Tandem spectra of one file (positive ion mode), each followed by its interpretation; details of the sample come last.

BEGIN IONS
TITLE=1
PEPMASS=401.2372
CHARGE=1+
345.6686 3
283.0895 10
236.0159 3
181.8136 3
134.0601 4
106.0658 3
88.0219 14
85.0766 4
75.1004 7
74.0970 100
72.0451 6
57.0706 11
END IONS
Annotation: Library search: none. Ranked ion formulas (unconfirmed): C22H33N4OS+ (60% of fragment height). If right, neutral C22H32N4OS, [M+H]+. Under C22H33N4OS+: main product ions: 134.0601 C8H8NO+, 88.0219 C3H6NS+, 74.0970 C4H12N+, 72.0451 C3H6NO+, 57.0706 C4H9+. Retention 483 s.

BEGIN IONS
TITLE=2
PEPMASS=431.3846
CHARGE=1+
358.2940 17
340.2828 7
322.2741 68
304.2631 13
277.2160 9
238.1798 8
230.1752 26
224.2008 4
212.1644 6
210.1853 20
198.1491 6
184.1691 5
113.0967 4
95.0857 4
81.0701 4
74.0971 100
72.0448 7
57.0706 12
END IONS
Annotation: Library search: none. Ranked ion formulas (unconfirmed): C24H51N2O4+ (50% of fragment height). By mass alone: 74.0971 C4H12N+, 72.0448 C3H6NO+. Retention 484 s.

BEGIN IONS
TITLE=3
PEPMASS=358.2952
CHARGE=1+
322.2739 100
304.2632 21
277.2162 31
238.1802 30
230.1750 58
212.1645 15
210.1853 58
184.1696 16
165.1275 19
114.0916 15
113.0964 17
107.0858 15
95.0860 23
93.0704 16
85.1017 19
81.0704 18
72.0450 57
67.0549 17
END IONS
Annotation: Ion formula C20H40NO4+; adduct and structure open. Retention 484 s.
Peak assignments: 277.2162 C18H29O2+ (loss of C2H11NO2); 230.1750 C12H24NO3+ (loss of C8H16O); 212.1645 C12H22NO2+ (loss of C8H18O2); 210.1853 C13H24NO+ (loss of C7H16O3); 184.1696 C11H22NO+ (loss of C9H18O3); 165.1275 C11H17O+ (loss of C9H23NO3); 114.0916 C6H12NO+; 113.0964 C7H13O+; 107.0858 C8H11+; 95.0860 C7H11+; 93.0704 C7H9+; 85.1017 C6H13+; 81.0704 C6H9+; 72.0450 C3H6NO+; 67.0549 C5H7+

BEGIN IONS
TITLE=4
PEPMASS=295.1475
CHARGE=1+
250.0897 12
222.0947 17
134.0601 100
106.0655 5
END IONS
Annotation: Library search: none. Ranked ion formulas (unconfirmed): C15H23N2O2S+ (100% of fragment height). If right, neutral C15H22N2O2S, [M+H]+. Under C15H23N2O2S+: fragment formulas: 250.0897 C13H16NO2S+, 222.0947 C12H16NOS+, 134.0601 C8H8NO+, 106.0655 C7H8N+. Precursor loses C2H7N to 250.0897. Retention 484 s.

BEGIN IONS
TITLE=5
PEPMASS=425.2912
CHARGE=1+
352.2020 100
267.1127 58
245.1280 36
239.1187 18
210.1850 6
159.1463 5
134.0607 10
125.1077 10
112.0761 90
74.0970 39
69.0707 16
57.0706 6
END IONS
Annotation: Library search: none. No confident formula. By mass alone: 125.1077 C7H13N2+, 112.0761 C6H10NO+, 74.0970 C4H12N+. Retention 484 s.

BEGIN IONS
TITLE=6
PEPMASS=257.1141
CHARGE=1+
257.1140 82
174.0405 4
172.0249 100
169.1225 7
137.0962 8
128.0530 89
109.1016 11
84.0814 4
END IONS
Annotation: [M+H]+ of C12H20N2S2; best candidate, uncertain: 1,2-di(piperidin-1-yl)ethane-1,2-dithione, S=C(C(=S)N1CCCCC1)N1CCCCC1. Retention 484 s.
Possible structures for C12H20N2S2 [M+H]+ (probability): 1,2-di(piperidin-1-yl)ethane-1,2-dithione, S=C(C(=S)N1CCCCC1)N1CCCCC1, p=0.56; none of these, p=0.44
Peak assignments: 257.1140 precursor; 174.0405 C7H12NS2+ (loss of C5H9N); 172.0249 C7H10NS2+ (loss of C5H11N); 128.0530 C6H10NS+ (loss of C6H11NS); 109.1016 C8H13+ (loss of C4H8N2S2); 84.0814 C5H10N+ (loss of C7H11NS2)

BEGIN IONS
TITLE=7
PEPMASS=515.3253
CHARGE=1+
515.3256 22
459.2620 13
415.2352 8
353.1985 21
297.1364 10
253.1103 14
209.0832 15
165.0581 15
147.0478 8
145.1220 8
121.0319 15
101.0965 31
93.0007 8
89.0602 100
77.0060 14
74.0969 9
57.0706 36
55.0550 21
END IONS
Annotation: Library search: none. No confident formula. By mass alone: 101.0965 C6H13O+, 89.0602 C4H9O2+, 74.0969 C4H12N+. Often a marker: 89.0602 (polyethylene glycol unit); isomers are possible. Retention 474 s.

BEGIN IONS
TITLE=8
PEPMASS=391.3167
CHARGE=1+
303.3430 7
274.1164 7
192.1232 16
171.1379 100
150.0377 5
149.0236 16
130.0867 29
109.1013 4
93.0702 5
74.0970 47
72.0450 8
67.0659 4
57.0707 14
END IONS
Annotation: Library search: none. Ranked ion formulas (unconfirmed): C20H43N2O5+ (74% of fragment height). Under C20H43N2O5+: fragment formulas: 192.1232 C8H18NO4+, 171.1379 C10H19O2+, 130.0867 C6H12NO2+, 109.1013 C8H13+, 93.0702 C7H9+, 74.0970 C4H12N+, 72.0450 C3H6NO+, 57.0707 C4H9+. Retention 490 s.

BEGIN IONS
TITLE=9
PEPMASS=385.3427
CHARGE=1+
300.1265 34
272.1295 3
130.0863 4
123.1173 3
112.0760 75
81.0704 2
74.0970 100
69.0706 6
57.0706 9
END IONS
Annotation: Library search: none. No confident formula. By mass alone: 112.0760 C6H10NO+, 74.0970 C4H12N+. Retention 480 s.

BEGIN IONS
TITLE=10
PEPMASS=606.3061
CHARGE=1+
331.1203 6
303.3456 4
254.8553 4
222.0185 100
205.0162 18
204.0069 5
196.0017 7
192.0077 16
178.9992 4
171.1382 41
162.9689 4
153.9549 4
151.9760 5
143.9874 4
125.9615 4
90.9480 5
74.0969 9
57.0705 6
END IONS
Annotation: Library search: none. No confident formula. By mass alone: 171.1382 C10H19O2+, 74.0969 C4H12N+. Retention 473 s.

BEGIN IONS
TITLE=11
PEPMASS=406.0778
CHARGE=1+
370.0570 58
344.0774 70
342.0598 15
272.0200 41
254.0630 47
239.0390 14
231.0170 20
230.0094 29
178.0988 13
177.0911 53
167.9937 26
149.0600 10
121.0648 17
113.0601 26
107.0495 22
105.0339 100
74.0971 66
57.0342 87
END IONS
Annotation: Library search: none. No confident formula. Precursor loses 2 H2O to 370.0570. By mass alone: 121.0648 C8H9O+, 113.0601 C6H9O2+, 107.0495 C7H7O+, 74.0971 C4H12N+. Retention 488 s.

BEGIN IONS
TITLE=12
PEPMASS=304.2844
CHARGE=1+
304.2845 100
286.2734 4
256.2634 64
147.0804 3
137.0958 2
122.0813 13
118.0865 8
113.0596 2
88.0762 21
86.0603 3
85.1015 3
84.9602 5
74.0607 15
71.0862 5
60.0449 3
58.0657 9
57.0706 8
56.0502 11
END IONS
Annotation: Tentatively N,N-bis(2-hydroxyethyl)tridecan-1-amine oxide, CCCCCCCCCCCCC[N+]([O-])(CCO)CCO or a related isomer (C17H37NO3, [M+H]+). Class: Organonitrogen compounds. Retention 474 s.
Possible structures for C17H37NO3 [M+H]+ (probability): N,N-bis(2-hydroxyethyl)tridecan-1-amine oxide, CCCCCCCCCCCCC[N+]([O-])(CCO)CCO, p=0.55; none of these, p=0.45
Peak assignments: 304.2845 precursor; 256.2634 C16H34NO+ (loss of CH4O2); 122.0813 C4H12NO3+ (loss of C13H26); 118.0865 C5H12NO2+ (loss of C12H26O); 88.0762 C4H10NO+; 86.0603 C4H8NO+; 85.1015 C6H13+; 74.0607 C3H8NO+; 71.0862 C5H11+; 58.0657 C3H8N+; 57.0706 C4H9+; 56.0502 C3H6N+

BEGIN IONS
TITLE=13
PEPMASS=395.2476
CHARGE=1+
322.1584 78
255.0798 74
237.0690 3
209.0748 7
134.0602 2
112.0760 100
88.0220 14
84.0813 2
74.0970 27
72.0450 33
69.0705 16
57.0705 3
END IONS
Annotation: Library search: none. No confident formula. By mass alone: 112.0760 C6H10NO+, 74.0970 C4H12N+, 72.0450 C3H6NO+, 69.0705 C5H9+. Retention 488 s.

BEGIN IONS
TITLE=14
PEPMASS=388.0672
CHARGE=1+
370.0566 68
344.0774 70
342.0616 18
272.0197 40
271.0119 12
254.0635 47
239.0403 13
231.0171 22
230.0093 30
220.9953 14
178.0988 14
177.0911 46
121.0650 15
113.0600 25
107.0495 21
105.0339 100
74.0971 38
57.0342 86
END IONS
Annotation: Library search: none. No confident formula. Precursor loses H2O to 370.0566, CO2 to 344.0774, CH2O2 to 342.0616. By mass alone: 121.0650 C8H9O+, 113.0600 C6H9O2+, 107.0495 C7H7O+, 74.0971 C4H12N+. Retention 487 s.

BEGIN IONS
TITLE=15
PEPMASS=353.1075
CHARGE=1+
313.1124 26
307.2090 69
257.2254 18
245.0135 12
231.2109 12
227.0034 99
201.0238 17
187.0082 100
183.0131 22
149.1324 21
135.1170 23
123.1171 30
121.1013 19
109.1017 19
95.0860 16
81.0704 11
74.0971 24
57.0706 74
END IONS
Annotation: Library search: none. No confident formula. By mass alone: 149.1324 C11H17+, 135.1170 C10H15+, 123.1171 C9H15+, 121.1013 C9H13+, 109.1017 C8H13+, 95.0860 C7H11+, 81.0704 C6H9+, 74.0971 C4H12N+. Retention 488 s.

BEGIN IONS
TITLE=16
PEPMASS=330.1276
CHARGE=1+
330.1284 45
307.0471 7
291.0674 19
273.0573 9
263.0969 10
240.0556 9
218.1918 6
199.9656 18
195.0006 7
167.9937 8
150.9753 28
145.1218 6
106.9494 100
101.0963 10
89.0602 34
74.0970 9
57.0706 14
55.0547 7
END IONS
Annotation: Tentatively 1-[2-[2-[2-(2-bromoethoxy)ethoxy]ethoxy]ethoxy]butane, CCCCOCCOCCOCCOCCBr or a related isomer (C12H25BrO4, [M+NH4]+). Class: Organooxygen compounds. Retention 490 s.
Possible structures for C12H25BrO4 [M+NH4]+ (probability): 1-[2-[2-[2-(2-bromoethoxy)ethoxy]ethoxy]ethoxy]butane, CCCCOCCOCCOCCOCCBr, p=0.37; none of these, p=0.63
Peak assignments: 330.1284 precursor; 150.9753 C4H8BrO+ (loss of C8H21NO3); 145.1218 C8H17O2+ (loss of C4H12BrNO2); 106.9494 C2H4Br+; 101.0963 C6H13O+; 89.0602 C4H9O2+; 57.0706 C4H9+; 55.0547 C4H7+

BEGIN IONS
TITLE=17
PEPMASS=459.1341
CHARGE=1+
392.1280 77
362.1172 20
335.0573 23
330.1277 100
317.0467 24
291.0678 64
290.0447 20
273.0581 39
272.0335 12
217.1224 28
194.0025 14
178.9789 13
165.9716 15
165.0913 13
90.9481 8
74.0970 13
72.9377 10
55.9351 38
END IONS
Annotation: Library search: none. No confident formula. By mass alone: 74.0970 C4H12N+. Retention 492 s.

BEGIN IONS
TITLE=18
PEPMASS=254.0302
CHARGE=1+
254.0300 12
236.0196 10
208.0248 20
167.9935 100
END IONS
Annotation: [M+H]+ of C11H11NO2S2; best candidate, uncertain: 2-(1,3-benzothiazol-2-ylsulfanyl)-2-methylpropanoic acid, CC(C)(Sc1nc2ccccc2s1)C(=O)O. Class: Benzothiazoles. Retention 474 s.
Possible structures for C11H11NO2S2 [M+H]+ (probability): 2-(1,3-benzothiazol-2-ylsulfanyl)-2-methylpropanoic acid, CC(C)(Sc1nc2ccccc2s1)C(=O)O, p=0.69; none of these, p=0.31
Peak assignments: 254.0300 precursor; 236.0196 C11H10NOS2+ (loss of H2O); 208.0248 C10H10NS2+ (loss of CH2O2); 167.9935 C7H6NS2+ (loss of C4H6O2)

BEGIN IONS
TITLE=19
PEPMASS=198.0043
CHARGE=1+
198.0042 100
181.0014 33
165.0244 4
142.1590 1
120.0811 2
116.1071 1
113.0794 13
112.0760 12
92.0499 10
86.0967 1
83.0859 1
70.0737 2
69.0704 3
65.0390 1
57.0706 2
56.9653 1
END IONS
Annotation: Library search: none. No confident formula. Retention 482 s.

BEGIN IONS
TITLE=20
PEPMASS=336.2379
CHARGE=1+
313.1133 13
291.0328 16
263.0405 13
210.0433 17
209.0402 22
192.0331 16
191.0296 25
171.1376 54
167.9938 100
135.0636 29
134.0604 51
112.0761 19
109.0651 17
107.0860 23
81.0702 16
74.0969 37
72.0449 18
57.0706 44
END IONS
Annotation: Tentative composition C16H34NO6+. This spectrum alone may not be enough to confirm it. Retention 487 s.
Peak assignments: 171.1376 C10H19O2+ (loss of C6H15NO4); 134.0604 C8H8NO+; 112.0761 C6H10NO+; 109.0651 C7H9O+; 107.0860 C8H11+; 81.0702 C6H9+; 74.0969 C4H12N+; 72.0449 C3H6NO+; 57.0706 C4H9+

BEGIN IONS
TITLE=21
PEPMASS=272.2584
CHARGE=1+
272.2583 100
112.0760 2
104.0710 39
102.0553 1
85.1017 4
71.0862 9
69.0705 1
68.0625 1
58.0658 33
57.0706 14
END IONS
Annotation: Likely 2-(Dodecyldimethylammonio)acetate, CCCCCCCCCCCC[N+](C)(C)CC(=O)[O-] or a close isomer (C16H33NO2, [M+H]+). Class: Carboxylic acids and derivatives. Retention 486 s.
Possible structures for C16H33NO2 [M+H]+ (probability): 2-(Dodecyldimethylammonio)acetate, CCCCCCCCCCCC[N+](C)(C)CC(=O)[O-], p=0.82; none of these, p=0.18
Peak assignments: 272.2583 precursor; 112.0760 C6H10NO+ (loss of C10H24O); 104.0710 C4H10NO2+ (loss of C12H24); 85.1017 C6H13+ (loss of C10H21NO2); 71.0862 C5H11+; 58.0658 C3H8N+; 57.0706 C4H9+

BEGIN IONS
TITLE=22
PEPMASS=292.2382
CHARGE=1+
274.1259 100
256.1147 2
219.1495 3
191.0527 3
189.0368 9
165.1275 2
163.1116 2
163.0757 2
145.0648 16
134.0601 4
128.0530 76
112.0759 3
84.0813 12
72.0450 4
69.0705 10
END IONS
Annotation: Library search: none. No confident formula. By mass alone: 84.0813 C5H10N+, 69.0705 C5H9+. Retention 475 s.

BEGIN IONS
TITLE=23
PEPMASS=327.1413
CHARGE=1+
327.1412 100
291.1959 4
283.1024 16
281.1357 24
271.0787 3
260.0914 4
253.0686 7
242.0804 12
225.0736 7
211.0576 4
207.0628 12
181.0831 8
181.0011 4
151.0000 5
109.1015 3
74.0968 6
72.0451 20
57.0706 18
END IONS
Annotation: Ion formula C14H24NaO7+; adduct and structure open. Another ion of the same compound would help confirm this. Retention 477 s.

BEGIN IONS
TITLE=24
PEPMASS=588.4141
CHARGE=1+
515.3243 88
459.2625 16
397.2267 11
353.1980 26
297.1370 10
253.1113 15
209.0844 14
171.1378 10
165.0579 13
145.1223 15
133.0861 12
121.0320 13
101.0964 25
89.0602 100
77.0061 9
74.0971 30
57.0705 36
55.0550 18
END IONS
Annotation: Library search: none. No confident formula. By mass alone: 145.1223 C8H17O2+, 133.0861 C6H13O3+, 101.0964 C6H13O+, 89.0602 C4H9O2+, 74.0971 C4H12N+, 57.0705 C4H9+. Often a marker: 89.0602 (polyethylene glycol unit); isomers are possible. Retention 473 s.

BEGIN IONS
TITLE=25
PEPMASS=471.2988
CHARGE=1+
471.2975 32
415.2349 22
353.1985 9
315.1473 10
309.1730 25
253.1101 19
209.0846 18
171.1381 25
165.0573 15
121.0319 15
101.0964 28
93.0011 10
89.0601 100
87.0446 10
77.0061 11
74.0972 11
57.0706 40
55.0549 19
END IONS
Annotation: Likely formula C22H46O8S ([M+H]+, ion C22H47O8S+). Another ion of the same compound would help confirm this. Retention 471 s.
Peak assignments: 471.2975 precursor; 315.1473 C12H27O7S+ (loss of C10H20O); 309.1730 C14H29O5S+ (loss of C8H18O3); 209.0846 C8H17O4S+; 171.1381 C10H19O2+; 121.0319 C4H9O2S+; 101.0964 C6H13O+; 93.0011 C2H5O2S+; 89.0601 C4H9O2+; 87.0446 C4H7O2+; 77.0061 C2H5OS+; 57.0706 C4H9+; 55.0549 C4H7+

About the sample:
Acquired on: Q Exactive HF
Preparation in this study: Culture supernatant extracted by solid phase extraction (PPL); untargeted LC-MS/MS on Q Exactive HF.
Run details: material: culture supernatant; extract: solid phase extraction (PPL)
Data set: Iron Oxidizing Bacteria Exo-Metabolomics
Repository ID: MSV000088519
